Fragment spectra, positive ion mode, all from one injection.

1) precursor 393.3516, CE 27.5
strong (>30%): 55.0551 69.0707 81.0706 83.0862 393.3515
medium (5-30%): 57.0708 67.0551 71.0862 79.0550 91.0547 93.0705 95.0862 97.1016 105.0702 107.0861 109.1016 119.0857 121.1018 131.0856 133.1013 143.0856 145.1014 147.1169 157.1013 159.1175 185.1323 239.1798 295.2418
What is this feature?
Tentative composition C29H45+.
Peak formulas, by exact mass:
  393.3515: C29H45+ (precursor)
  239.1798: C18H23+
  185.1323: C14H17+
  159.1175: C12H15+
  157.1013: C12H13+
  147.1169: C11H15+
  145.1014: C11H13+
  143.0856: C11H11+
  133.1013: C10H13+
  131.0856: C10H11+
  121.1018: C9H13+
  119.0857: C9H11+
  109.1016: C8H13+
  107.0861: C8H11+
  105.0702: C8H9+
  97.1016: C7H13+
  95.0862: C7H11+
  93.0705: C7H9+
  91.0547: C7H7+
  83.0862: C6H11+
  81.0706: C6H9+
  79.0550: C6H7+
  71.0862: C5H11+
  69.0707: C5H9+
  67.0551: C5H7+
  57.0708: C4H9+
  55.0551: C4H7+
Possible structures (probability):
  7alpha-Hydroxystigmasterol, CCC(C=CC(C)C1CCC2C3C(O)C=C4CC(O)CCC4(C)C3CCC12C)C(C)C as [M+H-2H2O]+ (0.08)
  CCC(C=CC(C)C1CCC2C3C=CC4=CC=CCC4(C)C3CCC12C)C(C)C as [M+H]+ (0.05)
  CCC(C=CC(C)C1CCC2C3CC=C4CC(O)CC(O)C4(C)C3CCC12C)C(C)C as [M+H-2H2O]+ (0.05)
  none of these (0.82)

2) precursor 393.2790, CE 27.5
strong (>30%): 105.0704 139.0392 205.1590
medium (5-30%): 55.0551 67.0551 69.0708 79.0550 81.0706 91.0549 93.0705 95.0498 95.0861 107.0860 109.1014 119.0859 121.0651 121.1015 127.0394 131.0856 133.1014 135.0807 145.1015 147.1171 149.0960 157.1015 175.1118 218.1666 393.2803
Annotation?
Tentative composition C27H37O2+.
Peak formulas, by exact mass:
  393.2803: C27H37O2+ (precursor)
  218.1666: C15H22O+•
  205.1590: C14H21O+
  175.1118: C12H15O+
  157.1015: C12H13+
  149.0960: C10H13O+
  147.1171: C11H15+
  145.1015: C11H13+
  135.0807: C9H11O+
  133.1014: C10H13+
  131.0856: C10H11+
  121.1015: C9H13+
  121.0651: C8H9O+
  119.0859: C9H11+
  109.1014: C8H13+
  107.0860: C8H11+
  105.0704: C8H9+
  95.0861: C7H11+
  95.0498: C6H7O+
  93.0705: C7H9+
  91.0549: C7H7+
  81.0706: C6H9+
  79.0550: C6H7+
  69.0708: C5H9+
  67.0551: C5H7+
  55.0551: C4H7+

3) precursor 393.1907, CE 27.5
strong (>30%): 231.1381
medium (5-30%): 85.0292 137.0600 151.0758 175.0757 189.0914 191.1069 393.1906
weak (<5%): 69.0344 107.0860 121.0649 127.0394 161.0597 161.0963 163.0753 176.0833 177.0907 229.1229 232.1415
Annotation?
Tentative composition C21H29O7+.
Peak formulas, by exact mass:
  393.1906: C21H29O7+ (precursor)
  231.1381: C15H19O2+
  191.1069: C12H15O2+
  189.0914: C12H13O2+
  177.0907: C11H13O2+
  175.0757: C11H11O2+
  161.0963: C11H13O+
  161.0597: C10H9O2+
  151.0758: C9H11O2+
  137.0600: C8H9O2+
  85.0292: C4H5O2+

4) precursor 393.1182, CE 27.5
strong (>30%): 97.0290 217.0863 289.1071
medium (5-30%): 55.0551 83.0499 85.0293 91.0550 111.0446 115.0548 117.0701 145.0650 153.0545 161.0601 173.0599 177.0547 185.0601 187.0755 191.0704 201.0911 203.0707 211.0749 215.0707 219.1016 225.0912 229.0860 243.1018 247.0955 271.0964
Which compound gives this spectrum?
Tentative composition C19H21O9+.
Peak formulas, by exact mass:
  289.1071: C16H17O5+
  271.0964: C16H15O4+
  243.1018: C15H15O3+
  229.0860: C14H13O3+
  225.0912: C15H13O2+
  219.1016: C13H15O3+
  217.0863: C13H13O3+
  215.0707: C13H11O3+
  203.0707: C12H11O3+
  201.0911: C13H13O2+
  191.0704: C11H11O3+
  187.0755: C12H11O2+
  185.0601: C12H9O2+
  177.0547: C10H9O3+
  173.0599: C11H9O2+
  161.0601: C10H9O2+
  153.0545: C8H9O3+
  145.0650: C10H9O+
  117.0701: C9H9+
  115.0548: C9H7+
  111.0446: C6H7O2+
  97.0290: C5H5O2+
  91.0550: C7H7+
  85.0293: C4H5O2+
  83.0499: C5H7O+
  55.0551: C4H7+

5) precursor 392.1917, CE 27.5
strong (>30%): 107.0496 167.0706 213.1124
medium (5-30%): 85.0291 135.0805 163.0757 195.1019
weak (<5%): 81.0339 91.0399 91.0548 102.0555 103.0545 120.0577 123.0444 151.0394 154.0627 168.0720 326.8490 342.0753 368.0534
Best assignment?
Tentatively Dihydrosyringin, COc1cc(CCCO)cc(OC)c1OC1OC(CO)C(O)C(O)C1O or a related isomer (C17H26O9, [M+NH4]+). Class: Organooxygen compounds.
Peak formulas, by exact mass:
  213.1124: C11H17O4+
  195.1019: C11H15O3+
  167.0706: C9H11O3+
  163.0757: C10H11O2+
  135.0805: C9H11O+
  107.0496: C7H7O+
  85.0291: C4H5O2+
Possible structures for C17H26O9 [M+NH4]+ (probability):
  Dihydrosyringin, COc1cc(CCCO)cc(OC)c1OC1OC(CO)C(O)C(O)C1O (0.59)
  none of these (0.41)

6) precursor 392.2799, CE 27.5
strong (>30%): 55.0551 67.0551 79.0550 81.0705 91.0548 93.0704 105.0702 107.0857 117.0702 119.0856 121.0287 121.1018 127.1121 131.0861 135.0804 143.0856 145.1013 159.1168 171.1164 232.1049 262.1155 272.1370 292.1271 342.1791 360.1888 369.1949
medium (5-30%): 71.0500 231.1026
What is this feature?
Tentative composition C23H38NO4+.
Peak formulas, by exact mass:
  171.1164: C13H15+
  159.1168: C12H15+
  145.1013: C11H13+
  143.0856: C11H11+
  135.0804: C9H11O+
  131.0861: C10H11+
  127.1121: C8H15O+
  121.1018: C9H13+
  121.0287: C7H5O2+
  119.0856: C9H11+
  117.0702: C9H9+
  107.0857: C8H11+
  105.0702: C8H9+
  93.0704: C7H9+
  91.0548: C7H7+
  81.0705: C6H9+
  79.0550: C6H7+
  71.0500: C4H7O+
  67.0551: C5H7+
  55.0551: C4H7+

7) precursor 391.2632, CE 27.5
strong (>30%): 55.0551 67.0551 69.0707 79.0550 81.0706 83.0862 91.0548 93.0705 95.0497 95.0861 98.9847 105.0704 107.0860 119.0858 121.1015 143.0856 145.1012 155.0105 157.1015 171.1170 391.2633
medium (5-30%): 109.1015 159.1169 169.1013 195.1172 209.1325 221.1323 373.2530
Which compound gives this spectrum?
Mass differences fit H2O to 373.2530. Fragments with one fitting formula: 171.1170 C13H15+, 169.1013 C13H13+, 159.1169 C12H15+, 157.1015 C12H13+, 145.1012 C11H13+, 143.0856 C11H11+, 121.1015 C9H13+, 119.0858 C9H11+, 109.1015 C8H13+, 107.0860 C8H11+, 105.0704 C8H9+, 95.0861 C7H11+, 95.0497 C6H7O+, 93.0705 C7H9+, 91.0548 C7H7+, 83.0862 C6H11+, 81.0706 C6H9+, 79.0550 C6H7+. Often a marker: 91.0548 (benzyl or tropylium); isomers are possible. Formula: undetermined. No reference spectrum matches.

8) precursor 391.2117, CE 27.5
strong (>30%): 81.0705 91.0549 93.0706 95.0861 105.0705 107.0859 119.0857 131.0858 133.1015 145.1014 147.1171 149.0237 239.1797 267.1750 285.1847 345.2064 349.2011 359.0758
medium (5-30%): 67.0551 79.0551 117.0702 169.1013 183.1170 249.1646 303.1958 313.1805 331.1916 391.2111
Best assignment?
C22H31O6+; most likely C22H30O6 as [M+H]+. No structure assigned.
Peak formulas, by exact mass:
  391.2111: C22H31O6+ (precursor)
  349.2011: C20H29O5+ loss of C2H2O
  345.2064: C21H29O4+ loss of CH2O2
  331.1916: C20H27O4+ loss of C2H4O2
  313.1805: C20H25O3+ loss of C2H6O3
  303.1958: C19H27O3+ loss of C3H4O3
  267.1750: C19H23O+
  249.1646: C19H21+
  239.1797: C18H23+
  183.1170: C14H15+
  169.1013: C13H13+
  149.0237: C8H5O3+
  147.1171: C11H15+
  145.1014: C11H13+
  133.1015: C10H13+
  131.0858: C10H11+
  119.0857: C9H11+
  117.0702: C9H9+
  107.0859: C8H11+
  105.0705: C8H9+
  95.0861: C7H11+
  93.0706: C7H9+
  91.0549: C7H7+
  81.0705: C6H9+
  79.0551: C6H7+
  67.0551: C5H7+

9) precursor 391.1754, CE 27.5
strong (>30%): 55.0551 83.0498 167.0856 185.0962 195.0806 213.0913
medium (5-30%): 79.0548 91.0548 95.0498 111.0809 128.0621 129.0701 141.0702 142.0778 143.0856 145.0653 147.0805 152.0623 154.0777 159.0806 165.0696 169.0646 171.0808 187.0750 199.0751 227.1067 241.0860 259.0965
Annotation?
C21H27O7+; most likely C21H26O7 as [M+H]+. No structure assigned.
Peak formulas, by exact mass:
  259.0965: C15H15O4+
  241.0860: C15H13O3+
  227.1067: C15H15O2+
  213.0913: C14H13O2+
  199.0751: C13H11O2+
  195.0806: C14H11O+
  187.0750: C12H11O2+
  185.0962: C13H13O+
  171.0808: C12H11O+
  169.0646: C12H9O+
  167.0856: C13H11+
  165.0696: C13H9+
  159.0806: C11H11O+
  154.0777: C12H10+•
  152.0623: C12H8+•
  147.0805: C10H11O+
  145.0653: C10H9O+
  143.0856: C11H11+
  142.0778: C11H10+•
  141.0702: C11H9+
  129.0701: C10H9+
  128.0621: C10H8+•
  111.0809: C7H11O+
  95.0498: C6H7O+
  91.0548: C7H7+
  83.0498: C5H7O+
  79.0548: C6H7+
  55.0551: C4H7+

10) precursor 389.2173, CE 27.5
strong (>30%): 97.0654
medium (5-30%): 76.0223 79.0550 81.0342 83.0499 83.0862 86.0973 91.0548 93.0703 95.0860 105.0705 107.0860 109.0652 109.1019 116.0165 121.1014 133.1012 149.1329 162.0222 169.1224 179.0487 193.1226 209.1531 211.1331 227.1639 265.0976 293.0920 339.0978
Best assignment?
Mass differences fit C6H10O5 to 227.1639. Fragments with one fitting formula: 169.1224 C10H17O2+, 149.1329 C11H17+, 133.1012 C10H13+, 121.1014 C9H13+, 109.1019 C8H13+, 109.0652 C7H9O+, 107.0860 C8H11+, 105.0705 C8H9+, 97.0654 C6H9O+, 95.0860 C7H11+, 93.0703 C7H9+, 91.0548 C7H7+, 83.0862 C6H11+, 83.0499 C5H7O+, 81.0342 C5H5O+. Formula: undetermined. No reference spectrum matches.

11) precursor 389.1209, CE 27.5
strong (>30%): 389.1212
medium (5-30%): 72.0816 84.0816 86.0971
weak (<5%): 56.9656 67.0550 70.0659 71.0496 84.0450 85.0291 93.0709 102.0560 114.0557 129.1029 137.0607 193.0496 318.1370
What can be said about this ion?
Fragments with one fitting formula: 129.1029 C6H13N2O+, 114.0557 C5H8NO2+, 86.0971 C5H12N+, 85.0291 C4H5O2+, 84.0450 C4H6NO+, 71.0496 C4H7O+. Often a marker: 86.0971 (leucine or isoleucine immonium), 84.0450 (glutamate or glutamine fragment); isomers are possible. Formula: undetermined. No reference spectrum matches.

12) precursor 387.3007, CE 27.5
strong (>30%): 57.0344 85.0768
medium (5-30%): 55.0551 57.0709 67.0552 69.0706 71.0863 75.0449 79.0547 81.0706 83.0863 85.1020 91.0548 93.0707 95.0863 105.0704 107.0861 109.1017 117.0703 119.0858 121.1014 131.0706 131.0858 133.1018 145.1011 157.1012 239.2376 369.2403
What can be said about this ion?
Fragments with one fitting formula: 157.1012 C12H13+, 145.1011 C11H13+, 133.1018 C10H13+, 131.0858 C10H11+, 131.0706 C6H11O3+, 121.1014 C9H13+, 119.0858 C9H11+, 117.0703 C9H9+, 109.1017 C8H13+, 107.0861 C8H11+, 105.0704 C8H9+, 95.0863 C7H11+, 91.0548 C7H7+, 85.1020 C6H13+, 85.0768 C4H9N2+, 83.0863 C6H11+, 81.0706 C6H9+, 79.0547 C6H7+. Formula: undetermined. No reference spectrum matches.

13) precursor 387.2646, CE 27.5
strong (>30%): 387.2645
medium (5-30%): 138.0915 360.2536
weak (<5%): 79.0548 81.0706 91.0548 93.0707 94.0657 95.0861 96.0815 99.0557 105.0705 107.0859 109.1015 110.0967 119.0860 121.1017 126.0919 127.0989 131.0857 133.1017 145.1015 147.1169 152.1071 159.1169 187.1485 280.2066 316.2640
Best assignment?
C23H35N2O3+; most likely C23H34N2O3 as [M+H]+. No structure assigned.
Peak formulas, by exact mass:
  387.2645: C23H35N2O3+ (precursor)
  360.2536: C22H34NO3+ loss of HCN
  316.2640: C21H34NO+ loss of C2HNO2
  280.2066: C20H26N+
  187.1485: C14H19+
  159.1169: C12H15+
  152.1071: C9H14NO+
  147.1169: C11H15+
  145.1015: C11H13+
  138.0915: C8H12NO+
  133.1017: C10H13+
  131.0857: C10H11+
  126.0919: C7H12NO+
  121.1017: C9H13+
  119.0860: C9H11+
  110.0967: C7H12N+
  109.1015: C8H13+
  107.0859: C8H11+
  105.0705: C8H9+
  99.0557: C4H7N2O+
  96.0815: C6H10N+
  95.0861: C7H11+
  94.0657: C6H8N+
  93.0707: C7H9+
  91.0548: C7H7+
  81.0706: C6H9+
  79.0548: C6H7+

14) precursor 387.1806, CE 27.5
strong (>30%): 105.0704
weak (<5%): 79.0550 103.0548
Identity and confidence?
Tentative composition C22H27O6+.
Peak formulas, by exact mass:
  105.0704: C8H9+
  79.0550: C6H7+

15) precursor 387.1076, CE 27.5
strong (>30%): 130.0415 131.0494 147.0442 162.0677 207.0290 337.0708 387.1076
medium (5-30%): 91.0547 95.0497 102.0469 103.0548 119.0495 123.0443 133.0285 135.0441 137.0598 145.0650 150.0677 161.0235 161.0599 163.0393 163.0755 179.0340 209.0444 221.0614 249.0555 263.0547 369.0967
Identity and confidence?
Tentatively Cleomiscosin B, COc1cc(C2Oc3c(c(OC)cc4ccc(=O)oc34)OC2CO)ccc1O or a related isomer (C20H18O8, [M+H]+). Class: Coumarinolignans.
Peak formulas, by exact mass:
  387.1076: C20H19O8+ (precursor)
  337.0708: C19H13O6+ loss of CH6O2
  249.0555: C16H9O3+
  209.0444: C10H9O5+
  207.0290: C10H7O5+
  179.0340: C9H7O4+
  163.0755: C10H11O2+
  163.0393: C9H7O3+
  162.0677: C10H10O2+•
  161.0599: C10H9O2+
  161.0235: C9H5O3+
  150.0677: C9H10O2+•
  147.0442: C9H7O2+
  145.0650: C10H9O+
  137.0598: C8H9O2+
  135.0441: C8H7O2+
  133.0285: C8H5O2+
  131.0494: C9H7O+
  130.0415: C9H6O+•
  123.0443: C7H7O2+
  119.0495: C8H7O+
  103.0548: C8H7+
  102.0469: C8H6+•
  95.0497: C6H7O+
  91.0547: C7H7+
Possible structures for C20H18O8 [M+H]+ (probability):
  Cleomiscosin B, COc1cc(C2Oc3c(c(OC)cc4ccc(=O)oc34)OC2CO)ccc1O (0.39)
  Cleomiscosin A, COc1cc(C2Oc3c(OC)cc4ccc(=O)oc4c3OC2CO)ccc1O (0.35)
  none of these (0.26)

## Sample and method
Study organism: Helianthus annuus
MS platform: Q Exactive
Title: Reference metabolome of Helianthus annuus, several tissues, redundant spectra removed
